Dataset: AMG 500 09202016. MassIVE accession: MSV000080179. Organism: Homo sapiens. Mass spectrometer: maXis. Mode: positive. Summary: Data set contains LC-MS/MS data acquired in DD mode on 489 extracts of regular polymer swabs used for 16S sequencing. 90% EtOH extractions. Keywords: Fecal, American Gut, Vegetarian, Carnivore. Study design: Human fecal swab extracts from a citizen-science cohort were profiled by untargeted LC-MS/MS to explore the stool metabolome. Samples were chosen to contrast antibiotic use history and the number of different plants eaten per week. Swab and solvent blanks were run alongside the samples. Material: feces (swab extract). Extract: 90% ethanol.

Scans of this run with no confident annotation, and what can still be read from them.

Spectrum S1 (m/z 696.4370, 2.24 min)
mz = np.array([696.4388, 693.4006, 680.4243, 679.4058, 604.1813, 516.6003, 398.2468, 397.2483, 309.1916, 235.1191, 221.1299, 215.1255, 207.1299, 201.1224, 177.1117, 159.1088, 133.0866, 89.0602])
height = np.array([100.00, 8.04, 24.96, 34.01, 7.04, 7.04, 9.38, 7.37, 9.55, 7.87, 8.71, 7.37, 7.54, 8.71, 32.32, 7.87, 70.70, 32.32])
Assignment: [M+NH4]+ of C30H62O16; a weak lead is HO-PEG15-OH, OCCOCCOCCOCCOCCOCCOCCOCCOCCOCCOCCOCCOCCOCCOCCO or something close to it. This scan alone may not settle the call.
Fragment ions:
m/z 696.4388 precursor
m/z 309.1916 C14H29O7+
m/z 235.1191 C10H19O6+
m/z 177.1117 C8H17O4+
m/z 133.0866 C6H13O3+
m/z 89.0602 C4H9O2+
Candidates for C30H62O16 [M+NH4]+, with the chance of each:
HO-PEG15-OH, OCCOCCOCCOCCOCCOCCOCCOCCOCCOCCOCCOCCOCCOCCOCCO, p=0.28
other, p=0.72

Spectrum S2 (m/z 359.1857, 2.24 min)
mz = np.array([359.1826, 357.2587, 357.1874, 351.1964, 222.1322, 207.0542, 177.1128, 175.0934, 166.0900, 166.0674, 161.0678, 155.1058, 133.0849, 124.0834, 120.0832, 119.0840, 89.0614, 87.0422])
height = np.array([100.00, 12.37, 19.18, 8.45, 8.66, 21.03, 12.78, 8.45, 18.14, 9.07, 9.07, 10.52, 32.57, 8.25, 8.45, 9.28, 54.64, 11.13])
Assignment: Tentative composition C21H27O5+.

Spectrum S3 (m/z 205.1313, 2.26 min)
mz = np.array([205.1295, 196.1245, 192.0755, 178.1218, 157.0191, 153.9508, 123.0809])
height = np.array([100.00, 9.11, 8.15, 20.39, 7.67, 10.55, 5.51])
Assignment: Ion formula C10H18N2NaO+; adduct and structure open. This ion alone may not settle the call.

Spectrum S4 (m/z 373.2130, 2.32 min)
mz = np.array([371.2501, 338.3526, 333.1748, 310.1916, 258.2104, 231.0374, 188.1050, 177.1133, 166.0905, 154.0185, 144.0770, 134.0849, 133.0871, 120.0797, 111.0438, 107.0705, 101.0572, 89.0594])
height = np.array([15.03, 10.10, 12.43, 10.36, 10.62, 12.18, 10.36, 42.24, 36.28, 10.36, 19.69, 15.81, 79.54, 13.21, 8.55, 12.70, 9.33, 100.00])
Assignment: Fragments with one fitting formula: 107.0705 C4H11O3+, 89.0594 C4H9O2+. Formula: undetermined. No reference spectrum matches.

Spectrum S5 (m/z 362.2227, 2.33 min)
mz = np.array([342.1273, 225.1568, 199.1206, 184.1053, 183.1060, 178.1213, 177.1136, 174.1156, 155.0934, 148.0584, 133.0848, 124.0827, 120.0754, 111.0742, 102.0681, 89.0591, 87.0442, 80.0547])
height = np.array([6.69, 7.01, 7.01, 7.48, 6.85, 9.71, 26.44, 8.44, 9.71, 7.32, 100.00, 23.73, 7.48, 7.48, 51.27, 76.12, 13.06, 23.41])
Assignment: Fragments with one fitting formula: 89.0591 C4H9O2+, 87.0442 C4H7O2+. Formula: undetermined. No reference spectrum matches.

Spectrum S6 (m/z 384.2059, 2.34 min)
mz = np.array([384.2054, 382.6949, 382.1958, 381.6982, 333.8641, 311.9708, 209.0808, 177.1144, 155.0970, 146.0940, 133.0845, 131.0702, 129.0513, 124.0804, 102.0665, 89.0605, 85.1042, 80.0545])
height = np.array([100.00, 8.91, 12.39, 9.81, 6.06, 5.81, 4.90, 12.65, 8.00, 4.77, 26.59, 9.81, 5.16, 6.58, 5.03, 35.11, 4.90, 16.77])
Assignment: Fragments with one fitting formula: 89.0605 C4H9O2+. Formula: undetermined. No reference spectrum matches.

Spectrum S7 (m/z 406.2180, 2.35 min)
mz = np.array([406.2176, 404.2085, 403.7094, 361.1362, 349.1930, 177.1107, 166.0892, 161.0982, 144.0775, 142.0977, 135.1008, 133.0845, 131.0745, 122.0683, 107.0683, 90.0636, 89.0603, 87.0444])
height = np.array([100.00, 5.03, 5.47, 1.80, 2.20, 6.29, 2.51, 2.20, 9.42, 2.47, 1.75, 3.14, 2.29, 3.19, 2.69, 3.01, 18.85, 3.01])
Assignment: Fragments with one fitting formula: 135.1008 C6H15O3+, 89.0603 C4H9O2+, 87.0444 C4H7O2+. Formula: undetermined. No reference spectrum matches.

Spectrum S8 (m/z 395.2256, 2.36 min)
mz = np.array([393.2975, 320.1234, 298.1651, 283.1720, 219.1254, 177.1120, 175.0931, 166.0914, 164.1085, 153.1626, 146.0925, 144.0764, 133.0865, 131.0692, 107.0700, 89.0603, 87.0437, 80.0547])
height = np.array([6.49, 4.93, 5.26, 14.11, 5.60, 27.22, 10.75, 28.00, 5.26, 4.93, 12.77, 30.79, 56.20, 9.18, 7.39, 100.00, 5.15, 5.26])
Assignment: Tentative composition C18H35O9+. This scan alone may not settle the call.
Fragment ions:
m/z 177.1120 C8H17O4+
m/z 133.0865 C6H13O3+
m/z 131.0692 C6H11O3+
m/z 107.0700 C4H11O3+
m/z 89.0603 C4H9O2+
m/z 87.0437 C4H7O2+

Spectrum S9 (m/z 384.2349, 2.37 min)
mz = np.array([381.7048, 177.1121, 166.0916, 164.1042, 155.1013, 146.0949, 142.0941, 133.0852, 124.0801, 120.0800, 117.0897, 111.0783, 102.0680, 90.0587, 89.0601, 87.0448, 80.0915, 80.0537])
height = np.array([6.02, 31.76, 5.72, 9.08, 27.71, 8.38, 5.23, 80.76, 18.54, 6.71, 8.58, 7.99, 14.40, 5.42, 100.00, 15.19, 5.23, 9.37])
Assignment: Fragments with one fitting formula: 89.0601 C4H9O2+, 87.0448 C4H7O2+. Formula: undetermined. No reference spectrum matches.

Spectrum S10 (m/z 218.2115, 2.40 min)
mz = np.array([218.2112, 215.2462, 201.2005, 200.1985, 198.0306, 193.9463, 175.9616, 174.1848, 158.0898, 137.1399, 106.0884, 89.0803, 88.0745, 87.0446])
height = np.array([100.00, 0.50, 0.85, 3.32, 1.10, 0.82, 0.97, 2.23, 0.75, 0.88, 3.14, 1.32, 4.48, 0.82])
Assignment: Ion C12H28NO2+, likely [M+H]+ of C12H27NO2; structure open.

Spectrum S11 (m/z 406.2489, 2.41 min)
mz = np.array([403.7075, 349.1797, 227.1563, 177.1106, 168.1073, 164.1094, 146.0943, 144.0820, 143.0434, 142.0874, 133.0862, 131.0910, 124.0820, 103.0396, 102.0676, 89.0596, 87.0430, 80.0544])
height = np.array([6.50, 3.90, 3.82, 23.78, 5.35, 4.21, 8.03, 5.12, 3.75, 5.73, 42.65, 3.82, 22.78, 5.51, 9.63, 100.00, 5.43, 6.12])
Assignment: Fragments with one fitting formula: 133.0862 C6H13O3+, 103.0396 C4H7O3+, 89.0596 C4H9O2+, 87.0430 C4H7O2+. Formula: undetermined. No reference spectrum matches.

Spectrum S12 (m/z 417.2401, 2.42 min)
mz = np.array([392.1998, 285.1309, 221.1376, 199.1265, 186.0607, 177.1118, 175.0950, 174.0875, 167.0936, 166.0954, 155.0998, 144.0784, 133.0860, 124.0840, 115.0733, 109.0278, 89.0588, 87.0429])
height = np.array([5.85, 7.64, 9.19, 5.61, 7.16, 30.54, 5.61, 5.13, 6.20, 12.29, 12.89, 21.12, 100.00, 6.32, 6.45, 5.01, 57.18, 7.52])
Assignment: Reads as magnesium adduct ion (MgC13H37N4O9+).

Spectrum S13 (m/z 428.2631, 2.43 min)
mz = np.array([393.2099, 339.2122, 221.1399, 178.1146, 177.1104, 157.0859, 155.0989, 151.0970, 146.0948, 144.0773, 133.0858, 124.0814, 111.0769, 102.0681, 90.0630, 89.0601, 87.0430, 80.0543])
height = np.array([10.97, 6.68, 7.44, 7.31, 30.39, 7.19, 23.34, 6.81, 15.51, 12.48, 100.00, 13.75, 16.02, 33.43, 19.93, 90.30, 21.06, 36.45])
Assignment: Tentative composition C22H38NO7+. This scan alone may not settle the call.
Fragment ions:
m/z 157.0859 C8H13O3+
m/z 151.0970 C6H15O4+
m/z 133.0858 C6H13O3+
m/z 89.0601 C4H9O2+
m/z 87.0430 C4H7O2+

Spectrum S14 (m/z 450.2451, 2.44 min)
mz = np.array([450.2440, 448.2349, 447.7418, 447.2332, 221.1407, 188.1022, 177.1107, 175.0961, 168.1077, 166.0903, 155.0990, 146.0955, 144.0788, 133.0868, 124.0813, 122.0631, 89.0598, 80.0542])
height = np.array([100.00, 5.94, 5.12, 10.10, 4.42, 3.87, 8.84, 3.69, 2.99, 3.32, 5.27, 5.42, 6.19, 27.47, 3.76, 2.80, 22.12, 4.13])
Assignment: Tentative composition C22H37NNaO7+. This ion alone may not settle the call.
Fragment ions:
m/z 450.2440 precursor
m/z 221.1407 C13H19NO2+•
m/z 175.0961 C8H15O4+
m/z 146.0955 C10H12N+
m/z 144.0788 C8H11NNa+
m/z 133.0868 C6H13O3+
m/z 89.0598 C4H9O2+

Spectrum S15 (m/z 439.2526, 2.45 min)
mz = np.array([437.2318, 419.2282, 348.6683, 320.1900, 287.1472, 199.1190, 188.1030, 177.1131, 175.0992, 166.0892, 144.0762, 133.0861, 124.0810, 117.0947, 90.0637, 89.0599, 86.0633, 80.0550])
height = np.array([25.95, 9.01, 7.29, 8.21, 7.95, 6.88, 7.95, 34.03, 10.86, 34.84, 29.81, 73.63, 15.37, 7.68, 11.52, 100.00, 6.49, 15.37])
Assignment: Fragments with one fitting formula: 144.0762 C5H10N3O2+, 89.0599 C4H9O2+. Formula: undetermined. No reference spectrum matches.
